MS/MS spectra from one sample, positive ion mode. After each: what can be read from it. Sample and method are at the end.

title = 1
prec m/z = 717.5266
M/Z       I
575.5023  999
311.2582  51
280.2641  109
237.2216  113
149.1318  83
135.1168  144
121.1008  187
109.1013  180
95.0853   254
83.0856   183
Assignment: A weak lead: PE 34:2, C39H74NO8P, [M+H]+. What was isolated is the M+1 isotope of that ion. (p = 0.66). Elutes at 21.3 min.

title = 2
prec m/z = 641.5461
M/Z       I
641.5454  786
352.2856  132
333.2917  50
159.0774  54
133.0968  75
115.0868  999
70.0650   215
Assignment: Likely formula C37H72N2O6 ([M+H]+, ion C37H73N2O6+). Class: Carboxylic acids and derivatives. (p = 0.83). Elutes at 17.8 min.
Peak formulas, by exact mass: 70.0650 = C4H8N+; 115.0868 = C5H11N2O+; 133.0968 = C5H13N2O2+; 159.0774 = C6H11N2O3+; 333.2917 = C21H37N2O+; 352.2856 = C21H38NO3+; 641.5454 = precursor

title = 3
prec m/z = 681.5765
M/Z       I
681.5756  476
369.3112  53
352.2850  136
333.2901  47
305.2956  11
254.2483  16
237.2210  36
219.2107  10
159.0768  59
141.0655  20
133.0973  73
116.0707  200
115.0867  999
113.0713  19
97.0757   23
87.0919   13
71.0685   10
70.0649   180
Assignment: Tentatively CCCCCCCCCCCCCC(CC(=O)NC(CCCN)C(=O)O)OC(=O)CC(O)CCCCCCCC1CC1CCCCCC or a related isomer (C40H76N2O6, [M+H]+). Class: Carboxylic acids and derivatives. (p = 0.53). Elutes at 18.6 min.
Candidates for C40H76N2O6 [M+H]+, with the chance of each: CCCCCCCCCCCCCC(CC(=O)NC(CCCN)C(=O)O)OC(=O)C(O)CCCCCCCCC1CC1CCCCCC 0.30; CCCCCCCCCCCCCC(CC(=O)NC(CCCN)C(=O)O)OC(=O)CC(O)CCCCCCCC1CC1CCCCCC 0.30; other 0.40
Peak formulas, by exact mass: 70.0649 = C4H8N+; 115.0867 = C5H11N2O+; 116.0707 = C5H10NO2+; 133.0973 = C5H13N2O2+; 159.0768 = C6H11N2O3+; 333.2901 = C21H37N2O+; 352.2850 = C21H38NO3+; 369.3112 = C21H41N2O3+; 681.5756 = precursor

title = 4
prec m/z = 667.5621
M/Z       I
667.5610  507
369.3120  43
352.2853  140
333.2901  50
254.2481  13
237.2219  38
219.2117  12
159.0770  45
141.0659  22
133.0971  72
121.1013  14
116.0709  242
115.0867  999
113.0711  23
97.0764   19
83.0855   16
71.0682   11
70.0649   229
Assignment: Likely formula C39H74N2O6 ([M+H]+, ion C39H75N2O6+). Class: Carboxylic acids and derivatives. (p = 0.87). Elutes at 18.1 min.
Candidates for C39H74N2O6 [M+H]+, with the chance of each: CCCCCCC=CCCCCCCCC(O)CC(=O)OC(CCCCCCCCCCCCC)CC(=O)NC(CCCN)C(=O)O (in silico) 0.11; other 0.89
Peak formulas, by exact mass: 70.0649 = C4H8N+; 115.0867 = C5H11N2O+; 116.0709 = C5H10NO2+; 133.0971 = C5H13N2O2+; 159.0770 = C6H11N2O3+; 333.2901 = C21H37N2O+; 352.2853 = C21H38NO3+; 369.3120 = C21H41N2O3+; 667.5610 = precursor

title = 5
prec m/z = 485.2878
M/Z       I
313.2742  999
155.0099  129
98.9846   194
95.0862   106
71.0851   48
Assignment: A weak lead: LPG 16:0, C22H45O9P, [M+H]+. (p = 0.69). Elutes at 13.2 min.
Peak formulas, by exact mass: 71.0851 = C5H11+; 95.0862 = C7H11+; 98.9846 = H4O4P+; 155.0099 = C3H8O5P+; 313.2742 = C19H37O3+ (C3H9O6P lost)

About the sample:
Organism: Mus musculus
Mass spectrometer: impact II
Preparation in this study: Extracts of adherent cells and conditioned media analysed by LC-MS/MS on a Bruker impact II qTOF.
Sample metadata: time: 0 h post exposure; material: cells; strain: LA-4
Study: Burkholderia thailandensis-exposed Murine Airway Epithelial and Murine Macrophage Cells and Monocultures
